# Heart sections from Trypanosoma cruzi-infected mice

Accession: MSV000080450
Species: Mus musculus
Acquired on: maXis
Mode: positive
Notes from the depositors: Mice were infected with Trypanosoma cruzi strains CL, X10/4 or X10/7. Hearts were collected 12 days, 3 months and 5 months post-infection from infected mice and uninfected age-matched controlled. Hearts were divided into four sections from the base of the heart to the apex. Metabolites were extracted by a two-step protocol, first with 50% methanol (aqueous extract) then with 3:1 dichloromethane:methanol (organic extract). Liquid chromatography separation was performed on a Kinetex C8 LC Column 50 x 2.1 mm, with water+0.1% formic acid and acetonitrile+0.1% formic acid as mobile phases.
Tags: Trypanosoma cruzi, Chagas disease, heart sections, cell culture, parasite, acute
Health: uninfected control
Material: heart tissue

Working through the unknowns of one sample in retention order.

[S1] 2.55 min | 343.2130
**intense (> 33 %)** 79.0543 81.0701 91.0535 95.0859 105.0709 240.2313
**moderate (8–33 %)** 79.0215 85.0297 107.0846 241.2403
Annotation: Tentative composition C18H31O6+. Another ion of the same compound would help confirm this.

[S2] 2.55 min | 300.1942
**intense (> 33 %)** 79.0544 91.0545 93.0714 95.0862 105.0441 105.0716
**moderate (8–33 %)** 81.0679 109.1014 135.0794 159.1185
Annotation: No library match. No confident formula. By mass alone: 109.1014 C8H13+, 95.0862 C7H11+, 91.0545 C7H7+, 79.0544 C6H7+. Commonly read as 91.0545 (benzyl or tropylium), though other structures fit.

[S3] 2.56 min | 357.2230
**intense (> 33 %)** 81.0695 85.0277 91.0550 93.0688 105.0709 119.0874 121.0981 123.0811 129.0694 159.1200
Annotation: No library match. No confident formula. By mass alone: 129.0694 C10H9+, 123.0811 C8H11O+, 105.0709 C8H9+, 91.0550 C7H7+, 81.0695 C6H9+. Commonly read as 91.0550 (benzyl or tropylium), though other structures fit.

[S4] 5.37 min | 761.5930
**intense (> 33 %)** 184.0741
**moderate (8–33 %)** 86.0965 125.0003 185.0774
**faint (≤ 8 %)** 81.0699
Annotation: Probably PC 34:1, C42H82NO8P, as [M+H]+. What was isolated is the M+1 isotope of that ion.

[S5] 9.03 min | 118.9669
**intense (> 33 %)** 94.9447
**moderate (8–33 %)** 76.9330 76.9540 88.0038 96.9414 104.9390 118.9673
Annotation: Likely inorganic or metal-containing ion.

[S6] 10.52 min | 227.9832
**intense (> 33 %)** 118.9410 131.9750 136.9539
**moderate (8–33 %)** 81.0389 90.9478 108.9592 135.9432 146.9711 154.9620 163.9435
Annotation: Likely inorganic or metal-containing ion. A better scan would help confirm this.
